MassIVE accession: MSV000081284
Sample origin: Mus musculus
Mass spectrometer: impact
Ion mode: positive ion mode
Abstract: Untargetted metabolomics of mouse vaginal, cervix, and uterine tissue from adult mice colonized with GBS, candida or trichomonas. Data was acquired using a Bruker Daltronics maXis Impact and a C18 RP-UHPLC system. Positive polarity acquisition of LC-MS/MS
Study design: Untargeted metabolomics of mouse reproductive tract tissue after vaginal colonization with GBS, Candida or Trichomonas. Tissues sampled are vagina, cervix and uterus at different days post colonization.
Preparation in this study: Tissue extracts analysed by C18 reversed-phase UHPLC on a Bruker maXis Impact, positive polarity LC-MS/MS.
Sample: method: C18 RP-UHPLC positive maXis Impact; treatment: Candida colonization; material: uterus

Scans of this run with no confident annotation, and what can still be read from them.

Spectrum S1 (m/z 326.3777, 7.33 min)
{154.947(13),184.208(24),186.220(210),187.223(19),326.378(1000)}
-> Composition C22H48N+; not identified further. This scan alone may not settle the call.

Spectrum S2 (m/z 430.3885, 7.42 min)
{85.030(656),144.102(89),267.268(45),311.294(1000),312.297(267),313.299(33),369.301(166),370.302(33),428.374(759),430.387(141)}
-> Best ion formula, uncertain: C25H52NO4+.

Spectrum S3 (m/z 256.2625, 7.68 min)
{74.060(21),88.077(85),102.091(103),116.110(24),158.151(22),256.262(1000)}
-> Ion C16H34NO+, likely [M+H]+ of C16H33NO; structure open.

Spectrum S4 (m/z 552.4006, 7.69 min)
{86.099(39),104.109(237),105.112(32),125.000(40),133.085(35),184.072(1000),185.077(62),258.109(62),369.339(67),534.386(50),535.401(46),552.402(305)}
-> Ion C28H59NO7P+, likely [M+H]+ of C28H58NO7P; structure open. Likely class: Glycerophospholipids. Confidence 0.96.
Peak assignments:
- 258.109 C8H21NO6P+
- 552.402 C28H59NO7P+ precursor

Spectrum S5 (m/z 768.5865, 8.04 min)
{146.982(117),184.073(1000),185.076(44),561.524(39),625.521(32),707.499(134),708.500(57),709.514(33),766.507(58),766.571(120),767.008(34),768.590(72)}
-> Likely the lipid PC O-36:4 (C44H82NO7P, [M+H]+). This scan alone may not settle the call. Confidence 0.79.

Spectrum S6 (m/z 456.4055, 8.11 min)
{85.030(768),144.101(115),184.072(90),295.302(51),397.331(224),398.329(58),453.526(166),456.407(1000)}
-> Composition C27H54NO4+; not identified further. This scan alone may not settle the call.

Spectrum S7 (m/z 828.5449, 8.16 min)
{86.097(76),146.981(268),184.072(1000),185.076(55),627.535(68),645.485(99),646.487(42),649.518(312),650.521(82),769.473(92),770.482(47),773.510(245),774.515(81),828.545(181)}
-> Best ion formula, uncertain: C46H80NNaO8P+. Confidence 0.53.
Peak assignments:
- 86.097 C5H12N+
- 146.981 C2H5NaO4P+
- 828.545 C46H80NNaO8P+ precursor

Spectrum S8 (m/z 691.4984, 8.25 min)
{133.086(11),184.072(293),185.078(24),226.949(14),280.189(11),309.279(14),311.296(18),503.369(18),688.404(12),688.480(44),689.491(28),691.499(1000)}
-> Formula candidates: C36H72N2O8P+ (85% of fragment height). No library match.

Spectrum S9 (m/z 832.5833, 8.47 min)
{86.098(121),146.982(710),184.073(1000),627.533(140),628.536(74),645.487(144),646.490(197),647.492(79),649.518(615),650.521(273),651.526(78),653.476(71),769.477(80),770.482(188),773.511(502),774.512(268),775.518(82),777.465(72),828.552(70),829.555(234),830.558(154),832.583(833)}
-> Best ion formula, uncertain: C46H84NNaO8P+. Likely class: Glycerophospholipids. Confidence 0.61.
Peak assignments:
- 146.982 C2H5NaO4P+
- 773.511 C43H75NaO8P+ (C3H9N lost)
- 832.583 C46H84NNaO8P+ precursor

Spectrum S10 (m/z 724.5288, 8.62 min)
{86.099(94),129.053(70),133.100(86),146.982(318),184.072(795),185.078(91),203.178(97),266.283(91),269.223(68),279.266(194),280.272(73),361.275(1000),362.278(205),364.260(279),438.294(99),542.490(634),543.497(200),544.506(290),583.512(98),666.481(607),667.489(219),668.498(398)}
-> Composition C41H75NO7P+; not identified further.

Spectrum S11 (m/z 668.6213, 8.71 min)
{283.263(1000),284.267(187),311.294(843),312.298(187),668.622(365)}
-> Formula candidates: C41H82NO5+ (49% of fragment height). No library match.

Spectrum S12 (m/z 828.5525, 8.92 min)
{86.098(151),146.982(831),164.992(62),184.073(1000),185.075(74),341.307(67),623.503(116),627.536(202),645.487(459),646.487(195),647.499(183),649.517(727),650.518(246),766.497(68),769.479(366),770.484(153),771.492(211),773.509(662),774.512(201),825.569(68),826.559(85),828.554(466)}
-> Best ion formula, uncertain: C46H80NNaO8P+. Confidence 0.53.
Peak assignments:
- 146.982 C2H5NaO4P+
- 164.992 C2H7NaO5P+
- 341.307 C21H41O3+
- 769.479 C43H71NaO8P+ (C3H9N lost)
- 771.492 C43H73NaO8P+ (C3H7N lost)
- 828.554 C46H80NNaO8P+ precursor

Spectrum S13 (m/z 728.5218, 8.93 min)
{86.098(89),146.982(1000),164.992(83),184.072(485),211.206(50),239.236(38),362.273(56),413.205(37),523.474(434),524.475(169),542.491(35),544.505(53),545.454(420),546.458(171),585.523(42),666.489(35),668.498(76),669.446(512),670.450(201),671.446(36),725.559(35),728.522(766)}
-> Ion C38H76NNaO8P+, likely [M+Na]+ of C38H76NO8P; structure open. Likely class: Glycerophospholipids. Confidence 0.71.
Peak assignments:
- 146.982 C2H5NaO4P+
- 164.992 C2H7NaO5P+
- 211.206 C14H27O+
- 523.474 C33H63O4+
- 544.505 C34H67NNaO2+ (C4H9O6P lost)
- 585.523 C37H70NaO3+ (CH6NO5P lost)
- 668.498 C36H72NNaO6P+ (C2H4O2 lost)
- 669.446 C35H67NaO8P+ (C3H9N lost)
- 728.522 C38H76NNaO8P+ precursor

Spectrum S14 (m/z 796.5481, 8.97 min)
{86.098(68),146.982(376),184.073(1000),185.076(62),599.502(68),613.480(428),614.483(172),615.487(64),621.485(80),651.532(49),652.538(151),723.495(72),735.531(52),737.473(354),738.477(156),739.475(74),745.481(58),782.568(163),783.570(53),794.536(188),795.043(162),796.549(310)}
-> Best ion formula, uncertain: C42H80NNaO9P+. Confidence 0.64.
Peak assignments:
- 146.982 C2H5NaO4P+
- 735.531 C41H77NaO7P+ (CH3NO2 lost)
- 737.473 C39H71NaO9P+ (C3H9N lost)
- 796.549 C42H80NNaO9P+ precursor

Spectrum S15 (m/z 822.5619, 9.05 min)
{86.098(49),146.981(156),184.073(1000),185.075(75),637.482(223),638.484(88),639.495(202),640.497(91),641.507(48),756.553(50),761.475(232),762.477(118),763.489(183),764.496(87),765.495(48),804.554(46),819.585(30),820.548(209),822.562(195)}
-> Tentatively the lipid PC 38:6;O (C46H80NO9P, [M+H]+). Confidence 0.54.
Peak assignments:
- 641.507 C41H70O3P+ (C5H11NO6 lost)
- 756.553 C42H79NO8P+ (C4H2O lost)
- 763.489 C43H72O9P+ (C3H9N lost)
- 804.554 C46H79NO8P+ (H2O lost)
- 822.562 C46H81NO9P+ precursor

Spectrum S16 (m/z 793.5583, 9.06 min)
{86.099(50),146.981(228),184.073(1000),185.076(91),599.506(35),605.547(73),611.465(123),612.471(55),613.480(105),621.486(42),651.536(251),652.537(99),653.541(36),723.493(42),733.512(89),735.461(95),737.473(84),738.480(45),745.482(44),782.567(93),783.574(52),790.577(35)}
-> Best ion formula, uncertain: C45H79NO8P+. Likely class: Glycerophospholipids. What was isolated is the M+1 isotope of that ion. Confidence 0.85.

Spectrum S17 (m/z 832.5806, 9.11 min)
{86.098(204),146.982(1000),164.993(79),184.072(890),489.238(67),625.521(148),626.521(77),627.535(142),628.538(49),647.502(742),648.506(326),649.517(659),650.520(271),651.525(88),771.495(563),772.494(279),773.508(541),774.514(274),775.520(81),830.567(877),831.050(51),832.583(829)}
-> Best ion formula, uncertain: C48H83NO8P+. Likely class: Glycerophospholipids. This scan alone may not settle the call. Confidence 0.84.
Peak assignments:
- 489.238 C27H38O6P+
- 625.521 C41H69O4+
- 627.535 C41H71O4+
- 773.508 C45H74O8P+ (C3H9N lost)
- 832.583 C48H83NO8P+ precursor

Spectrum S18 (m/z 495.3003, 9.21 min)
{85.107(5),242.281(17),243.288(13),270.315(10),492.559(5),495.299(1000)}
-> Composition C29H45NaO3P+; not identified further. Another ion of the same compound would help confirm this.

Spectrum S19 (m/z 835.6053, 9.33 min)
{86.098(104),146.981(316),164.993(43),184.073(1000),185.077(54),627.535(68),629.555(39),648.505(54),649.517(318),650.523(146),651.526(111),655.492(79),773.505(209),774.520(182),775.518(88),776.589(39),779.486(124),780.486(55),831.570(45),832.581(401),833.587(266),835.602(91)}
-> Tentatively the lipid PC 40:6 (C48H84NO8P, [M+H]+). What was isolated is the M+1 isotope of that ion. Confidence 0.56.

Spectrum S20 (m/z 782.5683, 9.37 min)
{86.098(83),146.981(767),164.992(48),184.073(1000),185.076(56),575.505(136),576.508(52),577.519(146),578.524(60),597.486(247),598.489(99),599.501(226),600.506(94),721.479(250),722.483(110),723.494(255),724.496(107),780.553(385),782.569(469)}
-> Best ion formula, uncertain: C42H82NNaO8P+. Likely class: Glycerophospholipids. Confidence 0.86.
Peak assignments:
- 146.981 C2H5NaO4P+
- 164.992 C2H7NaO5P+
- 575.505 C37H67O4+
- 723.494 C39H73NaO8P+ (C3H9N lost)
- 782.569 C42H82NNaO8P+ precursor

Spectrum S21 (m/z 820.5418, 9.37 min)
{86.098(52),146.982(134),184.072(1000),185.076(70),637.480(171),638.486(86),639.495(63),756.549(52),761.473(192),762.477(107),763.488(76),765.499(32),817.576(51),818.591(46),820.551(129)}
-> Best ion formula, uncertain: C44H80NNaO9P+. Likely class: Glycerophospholipids. This scan alone may not settle the call. Confidence 0.87.
Peak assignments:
- 146.982 C2H5NaO4P+
- 761.473 C41H71NaO9P+ (C3H9N lost)
- 762.477 C41H72NaO9P+•
- 763.488 C41H73NaO9P+ (C3H7N lost)
- 820.551 C44H80NNaO9P+ precursor

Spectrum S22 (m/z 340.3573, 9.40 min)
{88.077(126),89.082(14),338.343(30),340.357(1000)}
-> Composition C22H46NO+; not identified further.
